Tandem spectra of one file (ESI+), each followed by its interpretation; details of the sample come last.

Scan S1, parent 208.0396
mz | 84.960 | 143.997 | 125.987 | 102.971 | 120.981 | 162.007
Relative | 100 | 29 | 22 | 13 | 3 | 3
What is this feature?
Likely calcium adduct ion: CaC7H10N3O2+. (p = 0.80). RT = 511 s

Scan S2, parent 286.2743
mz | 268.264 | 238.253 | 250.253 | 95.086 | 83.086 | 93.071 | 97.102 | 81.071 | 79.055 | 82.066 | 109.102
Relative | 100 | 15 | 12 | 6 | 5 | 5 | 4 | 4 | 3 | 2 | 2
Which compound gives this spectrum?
Neutral losses: H2O to 268.264, 2 H2O to 250.253. Main product ions: 268.264 C17H34NO+, 238.253 C16H32N+. C17H36NO2+; most likely C17H35NO2 as [M+H]+. No structure assigned. Class: Organooxygen compounds. (p = 1.00). RT = 520 s

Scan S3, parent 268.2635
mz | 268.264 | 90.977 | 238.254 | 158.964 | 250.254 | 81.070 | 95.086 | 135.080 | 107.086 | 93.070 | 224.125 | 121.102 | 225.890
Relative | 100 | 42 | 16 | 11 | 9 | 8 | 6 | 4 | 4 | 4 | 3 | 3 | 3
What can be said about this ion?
Neutral losses: H2O to 250.254, CH2O to 238.254. Ion formula C17H34NO+; adduct and structure open. RT = 520 s

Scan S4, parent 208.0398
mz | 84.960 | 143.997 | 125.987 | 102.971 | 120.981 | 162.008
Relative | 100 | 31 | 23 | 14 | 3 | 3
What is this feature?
Likely calcium adduct ion: CaC7H10N3O2+. (p = 0.80). RT = 521 s

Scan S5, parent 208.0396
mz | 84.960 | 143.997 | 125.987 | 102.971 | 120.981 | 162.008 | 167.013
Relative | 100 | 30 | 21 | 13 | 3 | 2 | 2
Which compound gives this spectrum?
Likely calcium adduct ion: CaC7H10N3O2+. (p = 0.80). RT = 527 s

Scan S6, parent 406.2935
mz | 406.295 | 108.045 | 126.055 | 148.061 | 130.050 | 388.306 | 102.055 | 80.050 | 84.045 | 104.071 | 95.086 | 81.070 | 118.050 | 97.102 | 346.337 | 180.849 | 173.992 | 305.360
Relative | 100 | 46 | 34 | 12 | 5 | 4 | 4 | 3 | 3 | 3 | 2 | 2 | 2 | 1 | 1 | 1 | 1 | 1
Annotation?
Assigned ions: 148.061 C5H10NO4+, 126.055 C6H8NO2+, 108.045 C6H6NO+. C24H40NO4+; most likely C24H39NO4 as [M+H]+. No structure assigned. (p = 0.85). RT = 532 s

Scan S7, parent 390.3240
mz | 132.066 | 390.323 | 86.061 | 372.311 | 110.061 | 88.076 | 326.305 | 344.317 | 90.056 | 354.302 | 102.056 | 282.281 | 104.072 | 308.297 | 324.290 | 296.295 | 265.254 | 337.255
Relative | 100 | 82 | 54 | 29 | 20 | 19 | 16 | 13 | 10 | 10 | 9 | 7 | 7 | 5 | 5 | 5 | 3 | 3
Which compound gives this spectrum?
Fragment formulas: 132.066 C5H10NO3+, 86.061 C4H8NO+. Ion formula probably C21H44NO5+. (p = 0.72). RT = 542 s

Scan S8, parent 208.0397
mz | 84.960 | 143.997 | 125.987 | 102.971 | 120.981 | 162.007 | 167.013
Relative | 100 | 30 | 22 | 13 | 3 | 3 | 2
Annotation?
Likely calcium adduct ion: CaC7H10N3O2+. (p = 0.80). RT = 548 s

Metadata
Sample origin: Mus musculus
Mass spectrometer: Q Exactive
Study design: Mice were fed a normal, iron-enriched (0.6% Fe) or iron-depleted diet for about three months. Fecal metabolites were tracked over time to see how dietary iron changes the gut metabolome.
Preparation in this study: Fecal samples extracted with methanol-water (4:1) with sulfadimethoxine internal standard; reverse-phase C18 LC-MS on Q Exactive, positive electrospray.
Sample: health: healthy; material: feces; extract: methanol-water (4:1); method: C18 reverse phase, positive ESI, Q Exactive
Dataset: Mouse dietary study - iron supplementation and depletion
